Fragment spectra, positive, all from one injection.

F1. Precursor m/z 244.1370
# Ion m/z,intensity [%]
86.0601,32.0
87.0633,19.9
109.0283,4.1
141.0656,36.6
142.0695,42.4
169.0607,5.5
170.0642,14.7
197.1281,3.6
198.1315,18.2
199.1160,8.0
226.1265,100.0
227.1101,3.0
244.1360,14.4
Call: Ion formula probably C11H19N2O4+. The selected precursor is its M+1 isotope peak. Retention time: 28 s.

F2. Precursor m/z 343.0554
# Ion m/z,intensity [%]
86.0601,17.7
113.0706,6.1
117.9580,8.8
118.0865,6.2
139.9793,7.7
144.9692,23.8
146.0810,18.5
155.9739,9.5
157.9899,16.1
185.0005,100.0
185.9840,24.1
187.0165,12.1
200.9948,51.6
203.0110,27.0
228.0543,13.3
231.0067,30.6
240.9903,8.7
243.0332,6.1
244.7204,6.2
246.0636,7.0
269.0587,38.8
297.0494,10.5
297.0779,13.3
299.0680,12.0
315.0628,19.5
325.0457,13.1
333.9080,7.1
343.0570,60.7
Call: Mass differences fit H2O to 325.0457, CH2O2 to 297.0494. Small ions: 146.0810 C6H12NO3+, 118.0865 C5H12NO2+, 113.0706 C5H9N2O+, 86.0601 C4H8NO+. No confident formula. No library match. Retention time: 28 s.

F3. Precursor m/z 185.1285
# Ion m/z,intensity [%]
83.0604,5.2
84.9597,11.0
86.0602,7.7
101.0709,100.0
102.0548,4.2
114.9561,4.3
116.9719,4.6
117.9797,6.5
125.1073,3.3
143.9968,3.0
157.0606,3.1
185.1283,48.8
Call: C9H17N2O2+; most likely C9H16N2O2 as [M+H]+. No structure assigned. (p = 0.75). Retention time: 30 s.
Assigned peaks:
- 83.0604 C4H7N2+
- 86.0602 C4H8NO+ (loss of C5H9NO)
- 101.0709 C4H9N2O+ (loss of C5H8O)
- 102.0548 C4H8NO2+ (loss of C5H9N)
- 185.1283 precursor

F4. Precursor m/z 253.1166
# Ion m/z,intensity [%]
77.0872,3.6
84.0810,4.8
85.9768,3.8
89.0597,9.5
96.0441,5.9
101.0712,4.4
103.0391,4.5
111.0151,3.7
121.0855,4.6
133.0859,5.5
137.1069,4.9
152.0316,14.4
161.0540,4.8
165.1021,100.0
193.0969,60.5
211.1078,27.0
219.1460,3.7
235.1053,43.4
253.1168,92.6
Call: Ion formula probably C10H18N2NaO4+. This ion alone may not settle the call. (p = 0.81). Retention time: 32 s.
Assigned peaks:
- 84.0810 C5H10N+
- 89.0597 C4H9O2+
- 96.0441 C5H6NO+
- 101.0712 C4H9N2O+
- 103.0391 C4H7O3+
- 121.0855 C5H13O3+
- 133.0859 C6H13O3+
- 137.1069 C8H13N2+
- 152.0316 C5H7NNaO3+
- 161.0540 C3H10N2NaO4+ (loss of C7H8)
- 165.1021 C9H13N2O+ (loss of CH5NaO3)
- 193.0969 C10H13N2O2+ (loss of H5NaO2)
- 211.1078 C10H15N2O3+ (loss of H3NaO)
- 235.1053 C10H16N2NaO3+ (loss of H2O)
- 253.1168 precursor

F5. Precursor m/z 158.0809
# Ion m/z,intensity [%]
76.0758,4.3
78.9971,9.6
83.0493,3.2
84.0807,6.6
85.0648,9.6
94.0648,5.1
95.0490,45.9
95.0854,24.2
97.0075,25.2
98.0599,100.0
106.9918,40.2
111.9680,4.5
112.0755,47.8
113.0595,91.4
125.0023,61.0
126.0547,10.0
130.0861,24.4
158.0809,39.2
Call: The ion is C7H12NO3+. This scan alone may not settle the call. (p = 0.97). Retention time: 33 s.
Assigned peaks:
- 76.0758 C3H10NO+ (loss of C4H2O2)
- 84.0807 C5H10N+ (loss of C2H2O3)
- 85.0648 C5H9O+ (loss of C2H3NO2)
- 94.0648 C6H8N+ (loss of CH2O2 + H2O)
- 95.0490 C6H7O+ (loss of CH5NO2)
- 98.0599 C5H8NO+ (loss of C2H4O2)
- 112.0755 C6H10NO+ (loss of CH2O2)
- 113.0595 C6H9O2+ (loss of CH3NO)
- 126.0547 C6H8NO2+ (loss of CH4O)
- 130.0861 C6H12NO2+ (loss of CO)
- 158.0809 precursor

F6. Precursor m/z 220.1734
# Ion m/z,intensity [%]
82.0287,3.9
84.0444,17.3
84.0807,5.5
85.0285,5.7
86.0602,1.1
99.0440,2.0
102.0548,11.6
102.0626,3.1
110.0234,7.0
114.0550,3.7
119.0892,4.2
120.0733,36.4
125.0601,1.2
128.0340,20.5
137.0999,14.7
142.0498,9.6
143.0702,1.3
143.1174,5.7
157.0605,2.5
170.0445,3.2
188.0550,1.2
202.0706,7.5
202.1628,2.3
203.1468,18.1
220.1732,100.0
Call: Mass differences fit NH3 to 203.1468. No confident formula. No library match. Retention time: 33 s.

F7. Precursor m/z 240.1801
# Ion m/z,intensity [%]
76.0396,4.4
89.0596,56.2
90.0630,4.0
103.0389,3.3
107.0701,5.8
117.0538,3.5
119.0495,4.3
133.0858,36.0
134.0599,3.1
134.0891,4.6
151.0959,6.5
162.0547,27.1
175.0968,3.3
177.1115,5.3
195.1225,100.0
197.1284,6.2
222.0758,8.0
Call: [M+NH4]+ of C10H22O5, probably 3,6,9,12-Tetraoxatetradecan-1-ol, CCOCCOCCOCCOCCO. Class: Organooxygen compounds. (p = 0.71). Retention time: 38 s.
Candidates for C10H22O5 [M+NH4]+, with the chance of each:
- 3,6,9,12-Tetraoxatetradecan-1-ol, CCOCCOCCOCCOCCO, p=71%
- not listed, p=29%
Assigned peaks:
- 89.0596 C4H9O2+
- 107.0701 C4H11O3+
- 151.0959 C6H15O4+ (loss of C4H11NO)
- 177.1115 C8H17O4+ (loss of C2H9NO)
- 195.1225 C8H19O5+ (loss of C2H7N)

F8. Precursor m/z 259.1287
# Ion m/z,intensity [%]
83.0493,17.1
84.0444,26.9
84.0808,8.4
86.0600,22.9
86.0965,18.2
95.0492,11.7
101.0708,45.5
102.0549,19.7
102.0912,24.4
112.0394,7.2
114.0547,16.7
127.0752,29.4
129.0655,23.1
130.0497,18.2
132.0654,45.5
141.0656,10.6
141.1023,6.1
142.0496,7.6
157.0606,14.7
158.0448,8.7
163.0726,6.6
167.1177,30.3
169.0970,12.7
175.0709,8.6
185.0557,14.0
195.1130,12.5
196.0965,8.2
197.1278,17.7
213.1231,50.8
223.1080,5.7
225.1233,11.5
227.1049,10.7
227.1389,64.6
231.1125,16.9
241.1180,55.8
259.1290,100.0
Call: The ion is C11H19N2O5+. (p = 0.99). Retention time: 39 s.
Assigned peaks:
- 83.0493 C5H7O+
- 84.0444 C4H6NO+
- 84.0808 C5H10N+
- 86.0600 C4H8NO+
- 86.0965 C5H12N+
- 95.0492 C6H7O+
- 101.0708 C4H9N2O+
- 102.0549 C4H8NO2+
- 102.0912 C5H12NO+
- 112.0394 C5H6NO2+
- 114.0547 C5H8NO2+
- 127.0752 C7H11O2+
- 129.0655 C5H9N2O2+
- 130.0497 C5H8NO3+
- 132.0654 C5H10NO3+
- 141.0656 C6H9N2O2+
- 141.1023 C7H13N2O+
- 142.0496 C6H8NO3+
- 157.0606 C6H9N2O3+
- 158.0448 C6H8NO4+
- 167.1177 C9H15N2O+ (loss of C2H4O4)
- 169.0970 C8H13N2O2+ (loss of C3H6O3)
- 175.0709 C6H11N2O4+ (loss of C5H8O)
- 185.0557 C7H9N2O4+ (loss of C4H10O)
- 195.1130 C10H15N2O2+ (loss of CH2O2 + H2O)
- 196.0965 C10H14NO3+ (loss of CH5NO2)
- 197.1278 C10H17N2O2+ (loss of CH2O3)
- 213.1231 C10H17N2O3+ (loss of CH2O2)
- 223.1080 C11H15N2O3+ (loss of 2 H2O)
- 241.1180 C11H17N2O4+ (loss of H2O)
- 259.1290 precursor

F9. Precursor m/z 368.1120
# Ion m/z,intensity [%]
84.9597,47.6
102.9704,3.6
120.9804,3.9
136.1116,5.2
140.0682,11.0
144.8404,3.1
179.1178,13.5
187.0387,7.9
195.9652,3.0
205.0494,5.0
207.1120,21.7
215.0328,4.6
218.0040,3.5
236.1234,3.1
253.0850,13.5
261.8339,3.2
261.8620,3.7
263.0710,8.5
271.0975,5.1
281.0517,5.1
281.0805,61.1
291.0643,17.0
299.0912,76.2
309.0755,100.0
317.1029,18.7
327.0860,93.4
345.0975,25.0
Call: Small ions: 136.1116 C9H14N+. Tentative formulas, best first: C12H22N3O8S+, score 0.15. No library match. Retention time: 41 s.

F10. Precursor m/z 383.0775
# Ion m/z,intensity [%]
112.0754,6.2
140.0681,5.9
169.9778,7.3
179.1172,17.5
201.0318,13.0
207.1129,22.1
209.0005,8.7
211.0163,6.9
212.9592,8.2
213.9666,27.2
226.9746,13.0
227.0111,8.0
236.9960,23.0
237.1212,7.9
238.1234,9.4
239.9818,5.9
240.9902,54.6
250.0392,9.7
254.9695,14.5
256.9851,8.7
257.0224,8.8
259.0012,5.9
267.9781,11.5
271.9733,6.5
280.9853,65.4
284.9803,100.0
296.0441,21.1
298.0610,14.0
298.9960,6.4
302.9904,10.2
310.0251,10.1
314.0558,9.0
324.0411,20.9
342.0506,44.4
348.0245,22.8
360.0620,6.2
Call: Likely iron adduct ion: FeC16H23O7+. (p = 0.81). Retention time: 43 s.

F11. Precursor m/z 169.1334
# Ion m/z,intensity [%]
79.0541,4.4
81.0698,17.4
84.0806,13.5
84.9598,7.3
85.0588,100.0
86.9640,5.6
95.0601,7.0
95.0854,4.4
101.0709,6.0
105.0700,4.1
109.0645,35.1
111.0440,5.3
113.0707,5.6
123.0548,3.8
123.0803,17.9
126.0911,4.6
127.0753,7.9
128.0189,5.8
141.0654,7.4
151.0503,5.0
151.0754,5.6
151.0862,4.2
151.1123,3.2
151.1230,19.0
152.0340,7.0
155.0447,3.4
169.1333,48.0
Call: Ion formula probably C9H17N2O+. (p = 0.65). Retention time: 49 s.
Assigned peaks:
- 79.0541 C6H7+ (loss of C3H10N2O)
- 81.0698 C6H9+ (loss of C3H8N2O)
- 84.0806 C5H10N+ (loss of C4H7NO)
- 95.0601 C5H7N2+ (loss of C4H10O)
- 95.0854 C7H11+ (loss of C2H6N2O)
- 101.0709 C4H9N2O+ (loss of C5H8)
- 105.0700 C8H9+ (loss of CH8N2O)
- 109.0645 C7H9O+ (loss of C2H8N2)
- 113.0707 C5H9N2O+ (loss of C4H8)
- 123.0803 C8H11O+ (loss of CH6N2)
- 126.0911 C7H12NO+ (loss of C2H5N)
- 151.1230 C9H15N2+ (loss of H2O)
- 169.1333 precursor

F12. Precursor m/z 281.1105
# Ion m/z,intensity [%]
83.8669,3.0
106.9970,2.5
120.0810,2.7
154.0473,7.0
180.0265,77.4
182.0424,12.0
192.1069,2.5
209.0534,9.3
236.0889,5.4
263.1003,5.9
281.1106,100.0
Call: C11H18N2NaO5+; most likely C11H18N2O5 as [M+Na]+. No structure assigned. (p = 0.74). Retention time: 50 s.
Assigned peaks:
- 154.0473 C5H9NNaO3+
- 180.0265 C6H7NNaO4+
- 182.0424 C6H9NNaO4+ (loss of C5H9NO)
- 209.0534 C7H10N2NaO4+ (loss of C4H8O)
- 236.0889 C10H15NNaO4+ (loss of CH3NO)
- 263.1003 C11H16N2NaO4+ (loss of H2O)
- 281.1106 precursor

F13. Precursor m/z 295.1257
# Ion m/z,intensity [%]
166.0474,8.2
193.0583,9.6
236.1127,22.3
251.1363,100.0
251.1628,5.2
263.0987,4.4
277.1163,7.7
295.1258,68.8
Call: C12H20N2NaO5+; most likely C12H20N2O5 as [M+Na]+. No structure assigned. Class: Carboxylic acids and derivatives. (p = 0.89). Retention time: 55 s.
Candidates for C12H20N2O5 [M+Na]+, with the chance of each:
- aplysiapalythine B, CCN=C1CC(O)(CO)CC(NCC(=O)O)=C1OC, p=46%
- COC1=C(N)CC(O)(CO)CC1=NCCCC(=O)O, p=5%
- CCC(N=C1CC(O)(CO)CC(N)=C1OC)C(=O)O (in silico), p=3%
- not listed, p=46%
Assigned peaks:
- 166.0474 C6H9NNaO3+
- 193.0583 C7H10N2NaO3+
- 251.1363 C11H20N2NaO3+ (loss of CO2)
- 277.1163 C12H18N2NaO4+ (loss of H2O)
- 295.1258 precursor

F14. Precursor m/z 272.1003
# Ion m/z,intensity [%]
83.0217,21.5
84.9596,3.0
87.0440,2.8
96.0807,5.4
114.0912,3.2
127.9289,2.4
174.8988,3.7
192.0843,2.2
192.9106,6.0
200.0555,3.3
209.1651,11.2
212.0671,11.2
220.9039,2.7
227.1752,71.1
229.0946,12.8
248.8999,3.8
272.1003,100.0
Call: Ion formula probably C12H15N3NaO3+. Retention time: 56 s.

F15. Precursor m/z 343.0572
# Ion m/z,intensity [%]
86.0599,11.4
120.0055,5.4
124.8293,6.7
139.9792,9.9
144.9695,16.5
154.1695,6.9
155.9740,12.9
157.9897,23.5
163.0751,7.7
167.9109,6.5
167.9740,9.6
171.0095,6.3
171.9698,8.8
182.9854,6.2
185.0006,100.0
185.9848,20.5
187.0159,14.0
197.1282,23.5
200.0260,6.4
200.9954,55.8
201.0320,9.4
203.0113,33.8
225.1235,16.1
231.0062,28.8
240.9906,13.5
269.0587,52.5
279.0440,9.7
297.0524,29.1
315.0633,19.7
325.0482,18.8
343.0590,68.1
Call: Mass differences fit CO to 315.0633, CH2O2 to 297.0524. Small ions: 86.0599 C4H8NO+. No confident formula. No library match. Retention time: 56 s.

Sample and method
Acquired on: Q Exactive
Study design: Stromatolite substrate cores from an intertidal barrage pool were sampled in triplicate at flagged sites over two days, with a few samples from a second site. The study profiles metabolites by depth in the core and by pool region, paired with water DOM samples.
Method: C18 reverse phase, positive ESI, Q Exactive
Run type: blank
Project: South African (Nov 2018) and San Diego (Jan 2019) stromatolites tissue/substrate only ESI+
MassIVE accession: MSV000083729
